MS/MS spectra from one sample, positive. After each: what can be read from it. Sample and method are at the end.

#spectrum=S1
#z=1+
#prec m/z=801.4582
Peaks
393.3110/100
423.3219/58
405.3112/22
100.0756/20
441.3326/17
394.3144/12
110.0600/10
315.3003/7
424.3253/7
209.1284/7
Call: Low-mass fragments fit 110.0600 C6H8NO+, 100.0756 C5H10NO+. Observed at 556 s.

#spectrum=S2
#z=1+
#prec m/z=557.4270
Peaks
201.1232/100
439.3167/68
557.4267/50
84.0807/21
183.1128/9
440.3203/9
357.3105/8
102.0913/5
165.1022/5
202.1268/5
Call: Low-mass fragments fit 165.1022 C9H13N2O+, 102.0913 C5H12NO+, 84.0807 C5H10N+. Formula candidates: C29H57N4O6+ (score 0.37, explains 87%). Observed at 553 s.

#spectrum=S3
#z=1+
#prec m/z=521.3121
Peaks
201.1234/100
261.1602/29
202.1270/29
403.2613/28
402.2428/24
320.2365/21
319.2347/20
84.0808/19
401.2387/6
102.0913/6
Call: Low-mass fragments fit 102.0913 C5H12NO+, 84.0808 C5H10N+. Observed at 550 s.

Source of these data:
Organism: Micromonospora chokoriensis
MS platform: Q Exactive
Medium: A1 agar
Extract: Bligh and Dyer extraction, lower layer, methanol reconstituted
Method: Q Exactive
Dataset: Micromonospora DesFerrioxamines
